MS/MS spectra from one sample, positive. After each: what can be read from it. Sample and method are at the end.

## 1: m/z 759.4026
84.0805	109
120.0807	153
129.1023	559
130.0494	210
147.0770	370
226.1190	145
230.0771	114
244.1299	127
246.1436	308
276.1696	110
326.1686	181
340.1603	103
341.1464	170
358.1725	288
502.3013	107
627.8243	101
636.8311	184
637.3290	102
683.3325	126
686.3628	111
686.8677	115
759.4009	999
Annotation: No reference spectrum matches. No formula scored well. Fragments with one fitting formula: 130.0494 C5H8NO3+, 120.0807 C8H10N+, 84.0805 C5H10N+. Possible markers: 120.0807 (phenylalanine immonium), 84.0805 (lysine or pipecolate immonium). RT 4.9 min.

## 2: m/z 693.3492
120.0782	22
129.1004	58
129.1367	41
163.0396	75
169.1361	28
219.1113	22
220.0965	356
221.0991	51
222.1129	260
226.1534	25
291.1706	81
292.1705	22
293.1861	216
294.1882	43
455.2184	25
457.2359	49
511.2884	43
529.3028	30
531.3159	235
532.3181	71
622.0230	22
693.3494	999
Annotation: [M+H]+ of C37H48N4O9, probably O=C(C=Cc1ccc(O)c(O)c1)NCCCN(CCCCNCCCNC(=O)CCc1ccc(O)c(O)c1)C(=O)CCc1ccc(O)c(O)c1. Class: Phenols. RT 4.9 min.
Possible structures for C37H48N4O9 [M+H]+ (probability): 70% O=C(C=Cc1ccc(O)c(O)c1)NCCCN(CCCCNCCCNC(=O)CCc1ccc(O)c(O)c1)C(=O)CCc1ccc(O)c(O)c1; 30% none of these
Annotated peaks: m/z 163.0396 C9H7O3+ caffeoyl acylium; m/z 219.1113 C12H15N2O2+; m/z 220.0965 C12H14NO3+; m/z 222.1129 C12H16NO3+; m/z 226.1534 C11H20N3O2+; m/z 291.1706 C16H23N2O3+; m/z 292.1705 C20H22NO+; m/z 293.1861 C16H25N2O3+ from *CCCCNCCCNC(=O)CCc1ccc(O)c(O)c1; m/z 531.3159 C28H43N4O6+ (C9H6O3 lost); m/z 693.3494 C37H49N4O9+ precursor

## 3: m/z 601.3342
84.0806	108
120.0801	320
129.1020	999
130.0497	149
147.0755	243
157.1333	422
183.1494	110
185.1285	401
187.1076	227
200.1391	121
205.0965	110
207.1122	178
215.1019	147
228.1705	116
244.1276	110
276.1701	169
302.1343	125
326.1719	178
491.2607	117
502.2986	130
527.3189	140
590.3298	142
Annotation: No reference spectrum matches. No formula scored well. Fragments with one fitting formula: 147.0755 C5H11N2O3+, 130.0497 C5H8NO3+, 120.0801 C8H10N+, 84.0806 C5H10N+. Possible markers: 120.0801 (phenylalanine immonium). RT 5.1 min.

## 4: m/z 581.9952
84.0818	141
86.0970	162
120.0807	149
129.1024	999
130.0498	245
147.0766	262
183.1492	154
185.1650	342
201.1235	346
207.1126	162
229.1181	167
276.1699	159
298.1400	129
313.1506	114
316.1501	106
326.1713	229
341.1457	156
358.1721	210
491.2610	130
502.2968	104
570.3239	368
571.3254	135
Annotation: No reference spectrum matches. No formula scored well. Fragments with one fitting formula: 130.0498 C5H8NO3+, 120.0807 C8H10N+, 86.0970 C5H12N+, 84.0818 C5H10N+. Possible markers: 86.0970 (leucine or isoleucine immonium). RT 5.1 min.

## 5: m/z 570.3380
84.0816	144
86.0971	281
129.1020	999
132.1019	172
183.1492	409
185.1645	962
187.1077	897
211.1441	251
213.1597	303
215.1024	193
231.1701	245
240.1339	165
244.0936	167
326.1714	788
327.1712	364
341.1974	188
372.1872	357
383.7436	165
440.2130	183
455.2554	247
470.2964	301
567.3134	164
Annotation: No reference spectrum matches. No formula scored well. Fragments with one fitting formula: 86.0971 C5H12N+, 84.0816 C5H10N+. Possible markers: 86.0971 (leucine or isoleucine immonium). RT 5.4 min.

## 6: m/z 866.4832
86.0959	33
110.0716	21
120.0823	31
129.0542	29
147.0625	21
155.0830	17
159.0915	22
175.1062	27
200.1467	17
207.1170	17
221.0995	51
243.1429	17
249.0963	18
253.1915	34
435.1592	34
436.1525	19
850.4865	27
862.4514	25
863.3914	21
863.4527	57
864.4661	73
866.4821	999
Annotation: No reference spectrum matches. No formula scored well. Fragments with one fitting formula: 86.0959 C5H12N+. Possible markers: 86.0959 (leucine or isoleucine immonium). RT 5.5 min.

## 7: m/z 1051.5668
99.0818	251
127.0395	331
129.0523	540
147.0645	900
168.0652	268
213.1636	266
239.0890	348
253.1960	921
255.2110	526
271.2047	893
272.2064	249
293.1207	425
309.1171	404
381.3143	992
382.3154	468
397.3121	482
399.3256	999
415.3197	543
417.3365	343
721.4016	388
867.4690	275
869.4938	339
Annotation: Ion C51H87O22+, likely [M+H]+ of C51H86O22; structure open. Class: Steroids and steroid derivatives. RT 5.8 min.
Annotated peaks: m/z 127.0395 C6H7O3+; m/z 147.0645 C6H11O4+; m/z 213.1636 C16H21+; m/z 253.1960 C19H25+; m/z 255.2110 C19H27+; m/z 271.2047 C19H27O+; m/z 293.1207 C12H21O8+; m/z 309.1171 C12H21O9+; m/z 381.3143 C27H41O+; m/z 397.3121 C27H41O2+; m/z 399.3256 C27H43O2+; m/z 415.3197 C27H43O3+; m/z 417.3365 C27H45O3+; m/z 721.4016 C35H61O15+

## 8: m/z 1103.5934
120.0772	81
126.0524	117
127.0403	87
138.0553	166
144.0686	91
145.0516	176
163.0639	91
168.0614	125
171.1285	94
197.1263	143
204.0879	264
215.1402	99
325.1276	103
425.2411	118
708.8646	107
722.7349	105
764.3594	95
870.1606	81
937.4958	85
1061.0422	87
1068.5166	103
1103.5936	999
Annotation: Ion formula probably C57H87N2O19+. RT 5.9 min.
Possible structures for C57H83NO19 [M+NH4]+ (probability): 22% Acacioside b, CC(=O)NC1C(OC2CCC3(C)C(CCC4(C)C3CC=C3C5CC(C)(C)C(OC(=O)C=Cc6ccccc6)CC5(C(=O)O)C(O)CC34C)C2(C)C)OC(COC2OCC(O)C(O)C2OC2OCC(O)C(O)C2O)C(O)C1O; 78% none of these
Annotated peaks: m/z 127.0403 C9H5N+•; m/z 138.0553 C7H8NO2+; m/z 144.0686 C9H8N2+•; m/z 145.0516 C9H7NO+•; m/z 204.0879 C8H14NO5+; m/z 215.1402 C10H19N2O3+; m/z 325.1276 C16H21O7+; m/z 425.2411 C25H33N2O4+; m/z 764.3594 C42H54NO12+; m/z 1103.5936 C57H87N2O19+ precursor

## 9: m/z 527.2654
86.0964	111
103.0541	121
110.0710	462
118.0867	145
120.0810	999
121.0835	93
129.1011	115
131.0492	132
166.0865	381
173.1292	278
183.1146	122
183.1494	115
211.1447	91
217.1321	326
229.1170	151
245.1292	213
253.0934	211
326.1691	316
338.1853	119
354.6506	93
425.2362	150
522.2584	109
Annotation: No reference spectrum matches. No formula scored well. Fragments with one fitting formula: 120.0810 C8H10N+, 118.0867 C5H12NO2+, 103.0541 C8H7+, 86.0964 C5H12N+. Possible markers: 120.0810 (phenylalanine immonium). RT 5.9 min.

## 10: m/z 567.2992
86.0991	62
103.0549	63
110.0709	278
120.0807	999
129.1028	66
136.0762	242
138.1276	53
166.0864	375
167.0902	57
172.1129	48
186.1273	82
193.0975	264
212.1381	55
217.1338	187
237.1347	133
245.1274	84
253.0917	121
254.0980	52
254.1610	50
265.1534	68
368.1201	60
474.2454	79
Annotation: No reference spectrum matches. No formula scored well. Fragments with one fitting formula: 138.1276 C9H16N+, 136.0762 C8H10NO+, 120.0807 C8H10N+, 103.0549 C8H7+. Possible markers: 136.0762 (tyrosine immonium), 120.0807 (phenylalanine immonium). RT 6.0 min.

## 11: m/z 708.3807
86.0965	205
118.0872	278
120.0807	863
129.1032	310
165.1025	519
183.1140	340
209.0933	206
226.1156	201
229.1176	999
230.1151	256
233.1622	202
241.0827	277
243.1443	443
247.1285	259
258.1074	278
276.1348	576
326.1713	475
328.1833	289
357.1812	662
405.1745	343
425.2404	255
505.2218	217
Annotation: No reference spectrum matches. No formula scored well. Fragments with one fitting formula: 120.0807 C8H10N+, 118.0872 C5H12NO2+, 86.0965 C5H12N+. Possible markers: 120.0807 (phenylalanine immonium), 86.0965 (leucine or isoleucine immonium). RT 6.1 min.

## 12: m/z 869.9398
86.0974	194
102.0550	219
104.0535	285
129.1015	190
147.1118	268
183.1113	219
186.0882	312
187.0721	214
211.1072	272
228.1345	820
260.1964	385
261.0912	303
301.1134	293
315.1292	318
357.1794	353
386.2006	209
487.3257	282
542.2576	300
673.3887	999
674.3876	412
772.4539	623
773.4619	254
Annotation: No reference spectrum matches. No formula scored well. Fragments with one fitting formula: 147.1118 C6H15N2O2+, 102.0550 C4H8NO2+, 86.0974 C5H12N+. Possible markers: 86.0974 (leucine or isoleucine immonium). RT 6.1 min.

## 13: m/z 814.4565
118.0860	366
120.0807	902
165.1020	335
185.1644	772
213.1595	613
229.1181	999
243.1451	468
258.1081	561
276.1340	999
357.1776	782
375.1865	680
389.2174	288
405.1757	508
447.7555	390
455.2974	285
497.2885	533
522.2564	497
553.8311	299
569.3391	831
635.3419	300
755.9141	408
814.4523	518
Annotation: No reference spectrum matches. No formula scored well. Fragments with one fitting formula: 120.0807 C8H10N+, 118.0860 C5H12NO2+. Possible markers: 120.0807 (phenylalanine immonium). RT 6.2 min.

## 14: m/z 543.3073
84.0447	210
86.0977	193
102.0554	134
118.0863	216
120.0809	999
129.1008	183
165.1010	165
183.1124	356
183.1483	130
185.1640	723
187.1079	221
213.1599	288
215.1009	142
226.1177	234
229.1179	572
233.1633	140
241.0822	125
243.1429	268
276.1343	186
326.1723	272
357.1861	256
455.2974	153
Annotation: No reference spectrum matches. No formula scored well. Fragments with one fitting formula: 120.0809 C8H10N+, 118.0863 C5H12NO2+, 102.0554 C4H8NO2+, 84.0447 C4H6NO+. Possible markers: 120.0809 (phenylalanine immonium), 84.0447 (glutamate or glutamine fragment). RT 6.2 min.

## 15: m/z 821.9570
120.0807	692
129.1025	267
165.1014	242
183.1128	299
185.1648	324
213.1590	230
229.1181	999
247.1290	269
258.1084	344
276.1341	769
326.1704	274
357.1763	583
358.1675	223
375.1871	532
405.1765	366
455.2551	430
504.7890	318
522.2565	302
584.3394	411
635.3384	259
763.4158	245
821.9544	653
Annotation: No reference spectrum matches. No formula scored well. Fragments with one fitting formula: 120.0807 C8H10N+. Possible markers: 120.0807 (phenylalanine immonium). RT 6.3 min.

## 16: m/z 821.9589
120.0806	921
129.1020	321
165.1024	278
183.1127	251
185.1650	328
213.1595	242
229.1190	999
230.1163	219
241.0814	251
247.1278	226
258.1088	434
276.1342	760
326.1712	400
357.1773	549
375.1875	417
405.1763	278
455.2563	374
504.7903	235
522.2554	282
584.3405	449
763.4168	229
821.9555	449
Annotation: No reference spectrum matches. No formula scored well. Fragments with one fitting formula: 120.0806 C8H10N+. Possible markers: 120.0806 (phenylalanine immonium). RT 6.3 min.

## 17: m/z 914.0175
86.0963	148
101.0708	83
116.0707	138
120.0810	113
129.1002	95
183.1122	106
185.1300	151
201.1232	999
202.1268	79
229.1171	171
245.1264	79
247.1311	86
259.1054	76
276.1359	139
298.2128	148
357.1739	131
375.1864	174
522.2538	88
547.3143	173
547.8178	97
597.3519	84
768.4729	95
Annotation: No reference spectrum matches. No formula scored well. Fragments with one fitting formula: 120.0810 C8H10N+, 116.0707 C5H10NO2+, 101.0708 C4H9N2O+, 86.0963 C5H12N+. RT 6.5 min.

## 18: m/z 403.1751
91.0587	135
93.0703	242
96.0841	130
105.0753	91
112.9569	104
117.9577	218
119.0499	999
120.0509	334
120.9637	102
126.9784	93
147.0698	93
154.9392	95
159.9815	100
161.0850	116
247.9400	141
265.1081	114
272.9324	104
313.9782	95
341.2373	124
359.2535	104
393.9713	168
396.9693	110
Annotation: Ion formula probably C22H27O7+. Some main peaks are unassigned, so the spectrum may be mixed. RT 7.1 min.

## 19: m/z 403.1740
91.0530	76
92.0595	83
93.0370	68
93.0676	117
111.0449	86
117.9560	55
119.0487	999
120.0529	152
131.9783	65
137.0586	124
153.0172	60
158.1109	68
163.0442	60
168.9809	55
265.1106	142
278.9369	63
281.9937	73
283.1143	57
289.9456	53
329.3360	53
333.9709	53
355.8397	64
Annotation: Ion formula probably C22H27O7+. RT 7.2 min.
Annotated peaks: m/z 91.0530 C7H7+; m/z 111.0449 C6H7O2+; m/z 119.0487 C8H7O+; m/z 137.0586 C8H9O2+; m/z 153.0172 C7H5O4+

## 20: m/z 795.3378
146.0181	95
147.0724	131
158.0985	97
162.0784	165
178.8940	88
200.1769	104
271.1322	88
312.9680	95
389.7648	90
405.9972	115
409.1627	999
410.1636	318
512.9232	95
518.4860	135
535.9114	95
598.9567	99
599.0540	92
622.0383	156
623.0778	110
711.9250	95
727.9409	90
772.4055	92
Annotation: Ion formula probably C44H52NaO12+. Another ion of the same compound would help confirm this. RT 7.5 min.

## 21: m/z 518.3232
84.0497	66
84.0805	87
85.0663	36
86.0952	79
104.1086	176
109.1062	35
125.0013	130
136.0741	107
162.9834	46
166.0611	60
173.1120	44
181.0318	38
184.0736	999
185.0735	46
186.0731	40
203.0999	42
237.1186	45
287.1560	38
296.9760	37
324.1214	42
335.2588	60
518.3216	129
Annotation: A weak lead: LPC 18:3, C26H48NO7P, [M+H]+. RT 8.1 min.
Annotated peaks: m/z 84.0805 C5H10N+; m/z 86.0952 C5H12N+; m/z 184.0736 C5H15NO4P+; m/z 324.1214 C12H23NO7P+ (C14H26 lost); m/z 335.2588 C21H35O3+ (C5H14NO4P lost); m/z 518.3216 C26H49NO7P+ precursor

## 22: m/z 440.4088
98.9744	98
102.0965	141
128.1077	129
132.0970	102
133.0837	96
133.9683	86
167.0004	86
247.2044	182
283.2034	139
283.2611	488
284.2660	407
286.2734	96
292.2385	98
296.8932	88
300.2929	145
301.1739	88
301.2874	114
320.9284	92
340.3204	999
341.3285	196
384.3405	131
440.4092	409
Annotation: Ion formula probably C27H54NO3+. RT 9.5 min.
Annotated peaks: m/z 128.1077 C7H14NO+; m/z 283.2611 C18H35O2+ (C9H19NO lost); m/z 340.3204 C21H42NO2+ (C6H12O lost); m/z 440.4092 C27H54NO3+ precursor

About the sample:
Sample origin: Solanum tuberosum
Mass spectrometer: maXis Impact
Study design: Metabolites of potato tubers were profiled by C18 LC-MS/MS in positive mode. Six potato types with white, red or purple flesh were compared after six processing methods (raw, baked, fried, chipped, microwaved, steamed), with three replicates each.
Material: potato tuber
Flesh color: White
Treatment: Microwaved
Method: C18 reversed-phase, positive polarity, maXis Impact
Strain: Atlantic
Title: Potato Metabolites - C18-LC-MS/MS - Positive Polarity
